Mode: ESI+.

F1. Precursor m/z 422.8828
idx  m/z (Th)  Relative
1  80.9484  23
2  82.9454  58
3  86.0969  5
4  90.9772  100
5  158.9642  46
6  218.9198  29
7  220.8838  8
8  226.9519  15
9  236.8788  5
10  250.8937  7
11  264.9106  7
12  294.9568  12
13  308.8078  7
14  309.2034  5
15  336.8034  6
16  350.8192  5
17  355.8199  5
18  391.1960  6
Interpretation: Reads as inorganic or metal-containing ion. RT = 72.4 min

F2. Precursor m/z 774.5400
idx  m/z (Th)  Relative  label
1  67.0549  12  C5H7+
2  69.0705  10  C5H9+
3  80.9483  13
4  81.0704  12  C6H9+
5  86.0969  6  C5H12N+
6  90.9772  37
7  95.0860  13  C7H11+
8  120.9664  58
9  121.1010  6  C9H13+
10  146.9818  13  C2H5NaO4P+
11  158.9644  17
12  164.0081  57  C2H8NNaO4P+
13  184.0732  100
14  198.9564  10
15  216.9229  15
16  226.9518  29
17  633.5212  25
18  731.4940  6
Interpretation: Best ion formula, uncertain: C43H78NNaO7P+. RT = 73.4 min

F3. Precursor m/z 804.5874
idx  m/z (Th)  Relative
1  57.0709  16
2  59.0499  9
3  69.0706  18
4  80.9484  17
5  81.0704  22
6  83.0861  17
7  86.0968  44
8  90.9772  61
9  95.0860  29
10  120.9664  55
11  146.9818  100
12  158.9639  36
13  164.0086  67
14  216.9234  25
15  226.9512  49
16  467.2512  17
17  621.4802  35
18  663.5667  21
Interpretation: Best ion formula, uncertain: C45H84NNaO7P+. RT = 73.0 min

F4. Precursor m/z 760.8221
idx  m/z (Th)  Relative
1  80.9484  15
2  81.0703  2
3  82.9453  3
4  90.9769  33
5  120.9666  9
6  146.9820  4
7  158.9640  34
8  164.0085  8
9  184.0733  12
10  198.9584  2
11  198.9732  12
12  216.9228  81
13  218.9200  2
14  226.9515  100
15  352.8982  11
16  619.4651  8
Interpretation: Likely salt cluster ion: C10H10O20ClNa12+. RT = 73.0 min

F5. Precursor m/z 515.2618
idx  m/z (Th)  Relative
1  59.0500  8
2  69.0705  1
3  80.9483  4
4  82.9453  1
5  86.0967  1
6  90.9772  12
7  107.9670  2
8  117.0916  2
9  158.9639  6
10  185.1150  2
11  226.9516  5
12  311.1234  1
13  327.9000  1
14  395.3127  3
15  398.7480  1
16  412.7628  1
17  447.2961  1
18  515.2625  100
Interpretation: Small ions: 117.0916 C6H13O2+, 86.0967 C5H12N+, 69.0705 C5H9+. No formula scored well. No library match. RT = 72.6 min

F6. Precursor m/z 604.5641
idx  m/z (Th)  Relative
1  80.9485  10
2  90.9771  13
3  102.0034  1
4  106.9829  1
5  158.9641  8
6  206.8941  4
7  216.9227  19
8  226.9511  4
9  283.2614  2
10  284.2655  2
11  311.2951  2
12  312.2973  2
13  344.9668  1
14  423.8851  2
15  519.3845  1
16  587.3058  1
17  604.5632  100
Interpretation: Reads as inorganic or metal-containing ion. RT = 72.5 min

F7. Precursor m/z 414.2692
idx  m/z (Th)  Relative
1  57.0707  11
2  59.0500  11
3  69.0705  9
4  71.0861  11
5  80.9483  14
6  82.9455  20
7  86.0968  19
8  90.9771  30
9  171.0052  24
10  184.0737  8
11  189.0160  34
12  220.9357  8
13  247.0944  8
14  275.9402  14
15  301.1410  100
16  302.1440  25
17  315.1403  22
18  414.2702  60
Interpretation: Small ions: 86.0968 C5H12N+, 71.0861 C5H11+, 69.0705 C5H9+. No formula scored well. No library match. RT = 72.6 min

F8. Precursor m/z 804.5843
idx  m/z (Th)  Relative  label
1  57.0706  21  C4H9+
2  67.0549  10  C5H7+
3  71.0863  19  C5H11+
4  80.9484  17
5  81.0704  19  C6H9+
6  83.0861  16  C6H11+
7  86.0970  54  C5H12N+
8  90.9771  58
9  95.0860  26  C7H11+
10  120.9663  54
11  146.9816  100  C2H5NaO4P+
12  158.9639  22
13  164.0083  59  C2H8NNaO4P+
14  184.0735  21
15  216.9226  30
16  226.9516  52
17  621.4824  38
18  663.5618  22
Interpretation: Best ion formula, uncertain: C45H84NNaO7P+. RT = 72.5 min

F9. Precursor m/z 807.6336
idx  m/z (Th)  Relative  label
1  57.0706  6  C4H9+
2  59.0499  4  C3H7O+
3  69.0706  2  C5H9+
4  80.9485  6
5  83.0863  2  C6H11+
6  86.0969  16  C5H12N+
7  90.9771  15
8  95.0859  2  C7H11+
9  120.9665  4
10  146.9817  39  C2H5NaO4P+
11  158.9634  8
12  184.0731  13
13  216.9230  9
14  226.9520  13
15  623.5014  4
16  624.5104  6  C35H72NNaO4P+
17  625.5237  5
18  807.6339  100  C45H89N2NaO6P+ (precursor)
Interpretation: Best ion formula, uncertain: C45H89N2NaO6P+. Class: Sphingolipids. RT = 72.5 min

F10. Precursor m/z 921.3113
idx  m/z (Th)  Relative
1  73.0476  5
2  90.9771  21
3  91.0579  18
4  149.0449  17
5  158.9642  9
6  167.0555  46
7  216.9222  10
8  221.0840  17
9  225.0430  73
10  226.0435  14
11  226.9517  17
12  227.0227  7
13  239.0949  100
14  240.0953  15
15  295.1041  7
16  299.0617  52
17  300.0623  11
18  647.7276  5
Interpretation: Reads as siloxane background ion. RT = 73.1 min

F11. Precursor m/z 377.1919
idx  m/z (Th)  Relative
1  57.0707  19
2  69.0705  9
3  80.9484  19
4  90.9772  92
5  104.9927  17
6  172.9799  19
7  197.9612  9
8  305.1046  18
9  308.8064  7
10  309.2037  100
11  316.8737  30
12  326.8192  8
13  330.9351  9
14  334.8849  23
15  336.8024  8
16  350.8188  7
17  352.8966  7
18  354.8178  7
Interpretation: Small ions: 69.0705 C5H9+. No formula scored well. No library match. RT = 72.6 min

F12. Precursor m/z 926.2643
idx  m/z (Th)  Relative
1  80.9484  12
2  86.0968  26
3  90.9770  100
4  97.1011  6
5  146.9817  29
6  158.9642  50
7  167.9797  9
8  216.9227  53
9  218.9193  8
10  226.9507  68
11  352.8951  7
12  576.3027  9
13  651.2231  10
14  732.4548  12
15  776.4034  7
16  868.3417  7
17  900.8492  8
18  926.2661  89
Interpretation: Small ions: 97.1011 C7H13+, 86.0968 C5H12N+. No formula scored well. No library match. RT = 73.2 min

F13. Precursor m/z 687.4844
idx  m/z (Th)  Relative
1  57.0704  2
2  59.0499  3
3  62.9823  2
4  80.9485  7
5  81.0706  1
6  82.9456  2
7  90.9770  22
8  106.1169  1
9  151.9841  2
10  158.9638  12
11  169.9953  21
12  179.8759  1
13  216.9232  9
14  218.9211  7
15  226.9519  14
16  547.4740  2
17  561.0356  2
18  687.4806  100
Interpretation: Small ions: 81.0706 C6H9+, 57.0704 C4H9+. No formula scored well. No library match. RT = 73.3 min

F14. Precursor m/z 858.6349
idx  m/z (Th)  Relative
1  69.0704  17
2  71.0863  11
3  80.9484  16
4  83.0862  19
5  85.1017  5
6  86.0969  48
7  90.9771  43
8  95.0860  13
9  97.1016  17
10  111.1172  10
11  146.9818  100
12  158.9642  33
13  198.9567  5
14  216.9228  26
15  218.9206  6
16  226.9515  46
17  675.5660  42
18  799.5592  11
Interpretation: Small ions: 111.1172 C8H15+, 97.1016 C7H13+, 95.0860 C7H11+, 86.0969 C5H12N+, 85.1017 C6H13+, 83.0862 C6H11+, 71.0863 C5H11+, 69.0704 C5H9+. No formula scored well. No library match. RT = 72.7 min

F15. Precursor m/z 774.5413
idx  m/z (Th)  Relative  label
1  69.0705  8  C5H9+
2  80.9484  9
3  81.0704  10  C6H9+
4  86.0971  9  C5H12N+
5  90.9769  27
6  95.0861  12  C7H11+
7  109.1018  7  C8H13+
8  120.9664  42
9  146.9821  8  C2H5NaO4P+
10  158.9641  15
11  164.0080  38  C2H8NNaO4P+
12  184.0734  100
13  185.0768  7
14  216.9225  16
15  218.9205  7
16  226.9507  19
17  633.5215  12  C41H70NaO3+
18  731.4936  7
Interpretation: Best ion formula, uncertain: C43H78NNaO7P+. Class: Glycerophospholipids. RT = 73.0 min

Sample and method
Organism: Bathymodiolus childressi
Mass spectrometer: Q Exactive
Preparation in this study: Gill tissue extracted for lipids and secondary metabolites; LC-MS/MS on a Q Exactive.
This injection: material: gill tissue
Dataset: Bathymodiolus comp
Repository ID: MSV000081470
